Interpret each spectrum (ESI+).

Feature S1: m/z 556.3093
DOMINANT, > 70 %: [205.097 [C11H13N2O2+], 233.092 [C12H13N2O3+]]
MAJOR, 30–70 %: [332.160 [C17H22N3O4+]]
MINOR, 10–30 %: [155.081 [C7H11N2O2+], 169.134 [C9H17N2O+], 173.092 [C7H13N2O3+], 189.087 [C7H13N2O4+], 223.108 [C11H15N2O3+], 342.214, 370.209 [C16H28N5O5+], 389.182, 504.244]
TRACE, ≤ 10 %: [127.087 [C6H11N2O+], 251.103 [C12H15N2O4+]]
Assignment: Likely formula C24H41N7O8 ([M+H]+, ion C24H42N7O8+). A better scan would help confirm this. Confidence 0.90. tR 142 s.

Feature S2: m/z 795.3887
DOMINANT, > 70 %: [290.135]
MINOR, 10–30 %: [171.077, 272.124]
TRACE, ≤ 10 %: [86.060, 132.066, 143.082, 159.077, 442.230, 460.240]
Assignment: By mass alone: 171.077 C7H11N2O3+, 143.082 C6H11N2O2+, 86.060 C4H8NO+. No confident formula. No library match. tR 143 s.

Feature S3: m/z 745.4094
DOMINANT, > 70 %: [290.135]
MINOR, 10–30 %: [86.060 [C4H8NO+], 171.077 [C7H11N2O3+], 272.125]
TRACE, ≤ 10 %: [86.096 [C5H12N+], 127.087 [C6H11N2O+], 143.082 [C6H11N2O2+], 143.118, 159.077 [C6H11N2O3+], 286.177, 373.209, 374.212 [C25H28NO2+], 442.230, 460.242]
Assignment: Likely formula C16H28N4O6 ([2M+H]+, ion C32H57N8O12+). This ion alone may not settle the call. Confidence 0.85. tR 144 s.

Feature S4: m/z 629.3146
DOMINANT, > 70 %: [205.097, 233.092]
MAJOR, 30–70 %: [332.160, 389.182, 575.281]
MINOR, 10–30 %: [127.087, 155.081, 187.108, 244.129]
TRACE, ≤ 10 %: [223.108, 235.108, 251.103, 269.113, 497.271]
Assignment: Neutral losses: 3 H2O to 575.281. By mass alone: 155.081 C7H11N2O2+, 127.087 C6H11N2O+. Ranked ion formulas (unconfirmed): C27H45N6O11+ 0.43. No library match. tR 143 s.

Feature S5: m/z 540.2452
DOMINANT, > 70 %: [132.065 [C5H10NO3+]]
MINOR, 10–30 %: [120.081 [C8H10N+], 177.102 [C10H13N2O+]]
TRACE, ≤ 10 %: [86.060 [C4H8NO+], 188.071, 205.097 [C11H13N2O2+], 336.157]
Assignment: Best ion formula, uncertain: C20H39N5O10P+. A better scan would help confirm this. Confidence 0.56. tR 143 s.

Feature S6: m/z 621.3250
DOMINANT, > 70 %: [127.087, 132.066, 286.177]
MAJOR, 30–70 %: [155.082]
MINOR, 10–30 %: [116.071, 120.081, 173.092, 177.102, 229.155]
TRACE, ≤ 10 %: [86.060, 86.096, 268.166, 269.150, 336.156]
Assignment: By mass alone: 173.092 C7H13N2O3+, 155.082 C7H11N2O2+, 132.066 C5H10NO3+, 127.087 C6H11N2O+, 120.081 C8H10N+, 116.071 C5H10NO2+, 86.096 C5H12N+, 86.060 C4H8NO+. Ranked ion formulas (unconfirmed): C28H49N2O13+ 0.08. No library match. tR 142 s.

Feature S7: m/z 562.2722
DOMINANT, > 70 %: [260.124 [C10H18N3O5+]]
MINOR, 10–30 %: [86.060 [C4H8NO+], 171.077 [C7H11N2O3+], 221.129 [C12H17N2O2+]]
TRACE, ≤ 10 %: [143.081 [C6H11N2O2+], 144.066, 239.139 [C12H19N2O3+], 249.124 [C13H17N2O3+], 257.150]
Assignment: Best ion formula, uncertain: C23H40N5O11+. A better scan would help confirm this. Confidence 0.70. tR 142 s.

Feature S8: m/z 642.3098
DOMINANT, > 70 %: [127.087 [C6H11N2O+], 286.176 [C13H24N3O4+]]
MAJOR, 30–70 %: [155.081 [C7H11N2O2+], 169.133 [C9H17N2O+], 217.118 [C9H17N2O4+], 229.118 [C10H17N2O4+]]
MINOR, 10–30 %: [86.096 [C5H12N+], 229.155 [C11H21N2O3+], 256.129 [C11H18N3O4+], 274.140 [C11H20N3O5+], 341.181, 357.213, 369.176, 426.197]
Assignment: Likely formula C27H43N7O11 ([M+H]+, ion C27H44N7O11+). Confidence 0.77. tR 144 s.

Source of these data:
Source: Burkholderia
Mass spectrometer: Orbitrap ID-X
Study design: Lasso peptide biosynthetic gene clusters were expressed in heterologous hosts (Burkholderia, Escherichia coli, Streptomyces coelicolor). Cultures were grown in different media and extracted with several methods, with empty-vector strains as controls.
Extract: butanol
Method: Orbitrap ID-X LC-MS/MS
Medium: 2S4G
Project: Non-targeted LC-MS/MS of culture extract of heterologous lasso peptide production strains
